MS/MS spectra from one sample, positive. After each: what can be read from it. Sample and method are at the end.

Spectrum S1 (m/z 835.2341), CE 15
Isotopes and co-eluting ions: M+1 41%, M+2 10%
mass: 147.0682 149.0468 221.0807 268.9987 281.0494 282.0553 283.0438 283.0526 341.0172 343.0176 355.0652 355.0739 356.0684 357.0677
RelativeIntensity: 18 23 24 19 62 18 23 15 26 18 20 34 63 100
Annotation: Likely siloxane background ion. Retention time: 12.9 min.

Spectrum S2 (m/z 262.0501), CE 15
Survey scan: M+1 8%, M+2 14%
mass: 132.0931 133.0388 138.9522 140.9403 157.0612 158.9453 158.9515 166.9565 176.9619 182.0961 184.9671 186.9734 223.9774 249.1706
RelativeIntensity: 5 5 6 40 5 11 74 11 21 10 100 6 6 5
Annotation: Likely inorganic or metal-containing ion. Retention time: 13.0 min.

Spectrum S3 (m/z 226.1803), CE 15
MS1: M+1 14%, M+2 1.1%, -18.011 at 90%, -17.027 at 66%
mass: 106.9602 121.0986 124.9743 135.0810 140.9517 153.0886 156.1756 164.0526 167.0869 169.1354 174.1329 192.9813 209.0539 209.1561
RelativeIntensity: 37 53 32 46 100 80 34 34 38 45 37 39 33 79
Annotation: Best ion formula, uncertain: C13H24NO2+. Some main peaks are unassigned, so the spectrum may be mixed. Retention time: 13.0 min.

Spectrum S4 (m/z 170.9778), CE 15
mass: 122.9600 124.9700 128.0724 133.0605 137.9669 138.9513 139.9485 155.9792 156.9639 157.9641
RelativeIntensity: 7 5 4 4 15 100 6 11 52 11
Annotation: Likely inorganic or metal-containing ion. The spectrum may be mixed. Retention time: 13.3 min.

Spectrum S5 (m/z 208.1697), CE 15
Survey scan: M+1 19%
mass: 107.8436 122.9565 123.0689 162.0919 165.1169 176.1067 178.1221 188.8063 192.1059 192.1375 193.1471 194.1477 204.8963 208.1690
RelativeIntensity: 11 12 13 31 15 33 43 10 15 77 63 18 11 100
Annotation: Best ion formula, uncertain: C13H22NO+. Retention time: 13.3 min.

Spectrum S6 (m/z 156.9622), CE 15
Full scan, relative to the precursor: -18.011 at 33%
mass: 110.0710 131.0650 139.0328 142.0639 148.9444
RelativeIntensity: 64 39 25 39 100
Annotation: Best ion formula, uncertain: C2H5O4S2+. This scan alone may not settle the call. Some main peaks are unassigned, so the spectrum may be mixed. Retention time: 13.4 min.

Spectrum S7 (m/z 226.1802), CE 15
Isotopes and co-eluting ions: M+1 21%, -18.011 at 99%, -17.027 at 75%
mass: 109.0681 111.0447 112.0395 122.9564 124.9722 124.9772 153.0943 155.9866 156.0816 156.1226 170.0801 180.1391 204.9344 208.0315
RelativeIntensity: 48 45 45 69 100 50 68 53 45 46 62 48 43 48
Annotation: Best ion formula, uncertain: C13H24NO2+. This scan alone may not settle the call. Some main peaks are unassigned, so the spectrum may be mixed. Retention time: 13.5 min.

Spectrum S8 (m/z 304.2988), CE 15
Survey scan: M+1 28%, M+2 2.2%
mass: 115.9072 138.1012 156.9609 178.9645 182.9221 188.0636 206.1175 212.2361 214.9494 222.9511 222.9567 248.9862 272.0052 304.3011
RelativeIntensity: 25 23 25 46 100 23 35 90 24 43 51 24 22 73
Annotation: Best ion formula, uncertain: C21H38N+. Some main peaks are unassigned, so the spectrum may be mixed. Retention time: 13.5 min.

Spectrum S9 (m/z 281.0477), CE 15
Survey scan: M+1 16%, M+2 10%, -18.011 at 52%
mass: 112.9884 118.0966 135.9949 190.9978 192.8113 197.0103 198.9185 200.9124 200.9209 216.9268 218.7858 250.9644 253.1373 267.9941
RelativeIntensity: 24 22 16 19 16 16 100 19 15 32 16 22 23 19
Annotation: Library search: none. Formula: undetermined. Retention time: 14.0 min.

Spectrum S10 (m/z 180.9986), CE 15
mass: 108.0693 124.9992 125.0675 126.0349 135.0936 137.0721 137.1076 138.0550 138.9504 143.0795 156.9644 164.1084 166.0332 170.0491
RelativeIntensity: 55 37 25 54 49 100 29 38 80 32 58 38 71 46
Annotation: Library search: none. Formula: undetermined. The spectrum may be mixed. Retention time: 14.1 min.

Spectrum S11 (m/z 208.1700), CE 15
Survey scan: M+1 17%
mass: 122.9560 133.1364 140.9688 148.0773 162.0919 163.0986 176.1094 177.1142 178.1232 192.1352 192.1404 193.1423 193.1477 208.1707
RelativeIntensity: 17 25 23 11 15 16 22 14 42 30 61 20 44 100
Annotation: Best ion formula, uncertain: C13H22NO+. This scan alone may not settle the call. Some main peaks are unassigned, so the spectrum may be mixed. Retention time: 14.1 min.

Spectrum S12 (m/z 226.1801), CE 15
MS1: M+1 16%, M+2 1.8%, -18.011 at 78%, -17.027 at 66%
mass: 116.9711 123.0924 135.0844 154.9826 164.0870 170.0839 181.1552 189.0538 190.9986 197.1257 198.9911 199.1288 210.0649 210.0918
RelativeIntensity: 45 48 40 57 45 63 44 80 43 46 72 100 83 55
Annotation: Best ion formula, uncertain: C13H24NO2+. Some main peaks are unassigned, so the spectrum may be mixed. Retention time: 14.1 min.

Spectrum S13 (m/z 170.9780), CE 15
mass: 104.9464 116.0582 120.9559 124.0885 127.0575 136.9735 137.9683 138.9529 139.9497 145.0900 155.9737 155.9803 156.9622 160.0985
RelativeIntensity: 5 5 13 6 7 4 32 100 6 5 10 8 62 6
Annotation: Likely inorganic or metal-containing ion. Retention time: 14.2 min.

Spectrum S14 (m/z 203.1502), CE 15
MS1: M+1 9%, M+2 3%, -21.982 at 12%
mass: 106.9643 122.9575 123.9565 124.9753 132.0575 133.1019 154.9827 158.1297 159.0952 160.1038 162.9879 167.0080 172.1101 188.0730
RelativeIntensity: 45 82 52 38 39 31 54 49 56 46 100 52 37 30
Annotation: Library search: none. Formula: undetermined. Precursor loses CH5N to 172.1101, CH3NO to 158.1297. Retention time: 14.3 min.

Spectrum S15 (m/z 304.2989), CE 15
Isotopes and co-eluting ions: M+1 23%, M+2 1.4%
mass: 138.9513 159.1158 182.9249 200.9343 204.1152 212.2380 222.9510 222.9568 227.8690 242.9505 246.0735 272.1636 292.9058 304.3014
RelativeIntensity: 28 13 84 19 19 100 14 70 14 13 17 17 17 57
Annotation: [M]+ of C21H38N; a weak lead is Benzododecinium, CCCCCCCCCCCC[N+](C)(C)Cc1ccccc1 or something close to it. Some main peaks are unassigned, so the spectrum may be mixed. Retention time: 14.4 min.

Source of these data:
Instrument: Waters SYNAPT G2-S
